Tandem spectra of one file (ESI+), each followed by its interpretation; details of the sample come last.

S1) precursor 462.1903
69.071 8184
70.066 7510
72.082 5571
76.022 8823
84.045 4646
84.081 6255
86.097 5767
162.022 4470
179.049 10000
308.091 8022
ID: Ion C19H32N3O8S+, likely [M+H]+ of C19H31N3O8S; structure open. Class: Carboxylic acids and derivatives. A better scan would help confirm this. Confidence 0.77. RT 2.2 min.
Peaks: 308.091 = C10H18N3O6S+; 179.049 = C5H11N2O3S+; 162.022 = C5H8NO3S+; 86.097 = C5H12N+; 84.081 = C5H10N+; 84.045 = C4H6NO+; 76.022 = C2H6NS+; 72.082 = C4H10N+; 70.066 = C4H8N+; 69.071 = C5H9+

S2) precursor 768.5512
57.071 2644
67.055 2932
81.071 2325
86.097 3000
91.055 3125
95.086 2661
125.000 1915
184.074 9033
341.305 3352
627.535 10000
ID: Composition C43H79NO8P+; not identified further. Class: Glycerophospholipids. Confidence 0.99. RT 3.7 min.
Peaks: 184.074 = C5H15NO4P+; 125.000 = C2H6O4P+; 95.086 = C7H11+; 91.055 = C7H7+; 86.097 = C5H12N+; 81.071 = C6H9+; 67.055 = C5H7+; 57.071 = C4H9+

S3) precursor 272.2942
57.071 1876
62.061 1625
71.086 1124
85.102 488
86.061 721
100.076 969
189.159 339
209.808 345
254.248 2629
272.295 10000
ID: Ion C17H38NO+, likely [M+H]+ of C17H37NO; structure open. RT 3.8 min.

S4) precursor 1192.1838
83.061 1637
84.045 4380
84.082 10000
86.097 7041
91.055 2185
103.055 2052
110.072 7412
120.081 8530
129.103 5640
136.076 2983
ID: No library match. No formula scored well. Low-mass fragments fit 136.076 C8H10NO+, 129.103 C6H13N2O+, 120.081 C8H10N+, 110.072 C5H8N3+, 103.055 C8H7+, 91.055 C7H7+, 86.097 C5H12N+, 84.082 C5H10N+, 84.045 C4H6NO+, 83.061 C4H7N2+. RT 6.0 min.

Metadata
Organism: Mus musculus
Mass spectrometer: Q Exactive Plus
Extract: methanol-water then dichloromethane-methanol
Health: influenza
Method: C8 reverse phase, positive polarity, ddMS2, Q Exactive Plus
Treatment: influenza A virus infection
Material: lung tissue
Latitude and longitude as deposited: 35.19 N, 97.44 W
Data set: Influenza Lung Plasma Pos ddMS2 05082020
